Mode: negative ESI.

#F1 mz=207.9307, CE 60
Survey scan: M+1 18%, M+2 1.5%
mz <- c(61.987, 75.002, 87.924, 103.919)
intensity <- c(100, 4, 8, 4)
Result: Likely inorganic or metal-containing ion. Retention 83 s.

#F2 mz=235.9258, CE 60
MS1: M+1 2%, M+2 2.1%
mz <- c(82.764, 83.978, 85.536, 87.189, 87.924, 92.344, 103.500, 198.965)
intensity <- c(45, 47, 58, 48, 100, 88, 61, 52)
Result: Likely inorganic or metal-containing ion. A better scan would help confirm this. Retention 64 s.

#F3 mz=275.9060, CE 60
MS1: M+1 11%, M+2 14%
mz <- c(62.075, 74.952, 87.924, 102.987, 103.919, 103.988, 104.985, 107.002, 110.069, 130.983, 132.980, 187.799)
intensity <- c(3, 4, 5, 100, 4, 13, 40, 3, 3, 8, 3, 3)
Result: Likely inorganic or metal-containing ion. Retention 67 s.

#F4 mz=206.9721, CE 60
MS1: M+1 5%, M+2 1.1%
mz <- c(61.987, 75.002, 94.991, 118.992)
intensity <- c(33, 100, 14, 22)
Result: Likely inorganic or metal-containing ion. A better scan would help confirm this. Retention 77 s.

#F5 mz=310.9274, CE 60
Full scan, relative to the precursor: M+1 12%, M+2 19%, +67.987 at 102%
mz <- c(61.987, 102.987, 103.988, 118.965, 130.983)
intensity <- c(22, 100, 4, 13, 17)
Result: Likely inorganic or metal-containing ion. Retention 79 s.

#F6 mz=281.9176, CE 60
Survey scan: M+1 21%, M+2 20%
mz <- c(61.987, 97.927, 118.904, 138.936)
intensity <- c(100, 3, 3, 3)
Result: Likely inorganic or metal-containing ion. Retention 70 s.

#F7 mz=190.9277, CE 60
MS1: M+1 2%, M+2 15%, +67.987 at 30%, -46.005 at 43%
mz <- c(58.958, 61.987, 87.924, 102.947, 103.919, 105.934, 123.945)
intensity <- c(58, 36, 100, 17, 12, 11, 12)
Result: Likely inorganic or metal-containing ion. Retention 81 s.

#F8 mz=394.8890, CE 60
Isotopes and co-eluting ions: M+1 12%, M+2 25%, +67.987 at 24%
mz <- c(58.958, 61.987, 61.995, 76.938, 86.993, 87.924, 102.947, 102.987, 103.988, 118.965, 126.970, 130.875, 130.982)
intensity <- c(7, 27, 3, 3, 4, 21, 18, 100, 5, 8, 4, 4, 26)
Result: Likely inorganic or metal-containing ion. Retention 79 s.

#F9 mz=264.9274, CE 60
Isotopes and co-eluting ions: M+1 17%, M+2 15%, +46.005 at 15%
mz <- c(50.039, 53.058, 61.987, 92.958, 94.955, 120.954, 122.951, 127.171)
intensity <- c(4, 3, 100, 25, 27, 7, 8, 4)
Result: Likely inorganic or metal-containing ion. Retention 69 s.

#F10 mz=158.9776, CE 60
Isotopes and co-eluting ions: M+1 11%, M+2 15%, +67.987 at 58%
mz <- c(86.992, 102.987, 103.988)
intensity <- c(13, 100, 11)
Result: Likely inorganic or metal-containing ion. Retention 79 s.

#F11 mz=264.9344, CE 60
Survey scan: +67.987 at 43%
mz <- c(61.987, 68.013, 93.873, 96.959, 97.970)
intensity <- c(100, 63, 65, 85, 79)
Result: Likely inorganic or metal-containing ion. Retention 83 s.

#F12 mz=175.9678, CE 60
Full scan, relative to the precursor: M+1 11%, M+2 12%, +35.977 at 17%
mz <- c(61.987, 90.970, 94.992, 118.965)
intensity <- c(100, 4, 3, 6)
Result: Likely inorganic or metal-containing ion. Retention 68 s.

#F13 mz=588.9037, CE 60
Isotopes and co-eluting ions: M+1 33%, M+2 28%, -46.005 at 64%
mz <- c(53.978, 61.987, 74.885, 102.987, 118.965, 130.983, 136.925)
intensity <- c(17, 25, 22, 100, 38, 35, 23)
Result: Likely inorganic or metal-containing ion. Retention 73 s.

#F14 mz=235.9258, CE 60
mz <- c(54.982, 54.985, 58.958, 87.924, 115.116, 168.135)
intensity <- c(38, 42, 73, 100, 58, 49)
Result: Likely inorganic or metal-containing ion. Retention 77 s.

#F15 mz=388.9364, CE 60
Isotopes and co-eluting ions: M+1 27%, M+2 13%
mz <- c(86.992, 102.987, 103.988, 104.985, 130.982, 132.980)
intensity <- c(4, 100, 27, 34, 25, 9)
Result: Likely inorganic or metal-containing ion. Retention 71 s.

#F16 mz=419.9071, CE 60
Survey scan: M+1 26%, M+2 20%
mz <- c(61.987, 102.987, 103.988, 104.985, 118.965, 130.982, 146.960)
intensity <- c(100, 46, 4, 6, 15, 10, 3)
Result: Likely inorganic or metal-containing ion. Retention 70 s.

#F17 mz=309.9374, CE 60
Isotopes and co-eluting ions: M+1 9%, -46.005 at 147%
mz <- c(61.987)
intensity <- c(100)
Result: Likely inorganic or metal-containing ion. A better scan would help confirm this. Retention 75 s.

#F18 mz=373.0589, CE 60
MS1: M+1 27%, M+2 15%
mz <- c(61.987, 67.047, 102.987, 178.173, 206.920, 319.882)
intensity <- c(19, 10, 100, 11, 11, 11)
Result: Likely inorganic or metal-containing ion. Retention 75 s.

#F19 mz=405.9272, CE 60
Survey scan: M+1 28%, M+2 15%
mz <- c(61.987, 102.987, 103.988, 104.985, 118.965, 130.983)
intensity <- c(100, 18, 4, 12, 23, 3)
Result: Likely inorganic or metal-containing ion. Retention 71 s.

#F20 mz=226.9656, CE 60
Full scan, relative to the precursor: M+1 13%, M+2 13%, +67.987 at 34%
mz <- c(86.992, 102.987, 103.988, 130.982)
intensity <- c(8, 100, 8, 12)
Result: Likely inorganic or metal-containing ion. Retention 77 s.

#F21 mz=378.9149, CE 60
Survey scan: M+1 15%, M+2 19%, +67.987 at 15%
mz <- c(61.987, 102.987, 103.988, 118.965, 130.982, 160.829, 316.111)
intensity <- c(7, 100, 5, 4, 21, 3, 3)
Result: Likely inorganic or metal-containing ion. Retention 79 s.

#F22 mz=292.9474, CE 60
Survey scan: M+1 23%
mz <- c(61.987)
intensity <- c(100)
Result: Likely inorganic or metal-containing ion. Retention 72 s.

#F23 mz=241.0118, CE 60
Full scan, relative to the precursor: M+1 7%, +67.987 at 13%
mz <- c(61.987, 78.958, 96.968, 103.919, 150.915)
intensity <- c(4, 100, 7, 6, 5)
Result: Likely inorganic or metal-containing ion. Retention 83 s.

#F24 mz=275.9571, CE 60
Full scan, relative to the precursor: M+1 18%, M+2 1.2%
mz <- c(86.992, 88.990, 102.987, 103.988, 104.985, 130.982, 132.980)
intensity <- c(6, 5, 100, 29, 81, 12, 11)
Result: Likely inorganic or metal-containing ion. Retention 71 s.

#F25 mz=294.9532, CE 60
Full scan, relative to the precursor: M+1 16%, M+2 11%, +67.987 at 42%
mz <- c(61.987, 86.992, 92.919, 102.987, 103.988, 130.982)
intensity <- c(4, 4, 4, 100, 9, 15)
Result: Likely inorganic or metal-containing ion. Retention 79 s.

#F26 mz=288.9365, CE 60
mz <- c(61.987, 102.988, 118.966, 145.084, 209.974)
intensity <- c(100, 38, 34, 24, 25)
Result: Likely inorganic or metal-containing ion. The spectrum may be mixed. Retention 83 s.

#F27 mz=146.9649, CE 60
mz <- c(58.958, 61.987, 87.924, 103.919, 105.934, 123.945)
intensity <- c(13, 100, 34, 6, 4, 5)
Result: Likely inorganic or metal-containing ion. Retention 81 s.

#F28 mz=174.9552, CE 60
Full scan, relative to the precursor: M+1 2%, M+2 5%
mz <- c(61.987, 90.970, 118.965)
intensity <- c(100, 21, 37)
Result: Likely inorganic or metal-containing ion. A better scan would help confirm this. Retention 77 s.

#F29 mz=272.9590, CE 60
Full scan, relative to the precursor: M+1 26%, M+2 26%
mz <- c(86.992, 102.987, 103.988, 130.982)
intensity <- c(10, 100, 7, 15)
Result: Likely inorganic or metal-containing ion. Retention 75 s.

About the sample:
Species: Rattus norvegicus
MS platform: Thermo Q Exactive Orbitrap
Time: 2 weeks
Health: CCl4-induced liver fibrosis
Treatment: Rhododendron molle extract
Material: feces
Dose: 0.07875 g/kg body weight
Sample metadata: sample source: RM
Study: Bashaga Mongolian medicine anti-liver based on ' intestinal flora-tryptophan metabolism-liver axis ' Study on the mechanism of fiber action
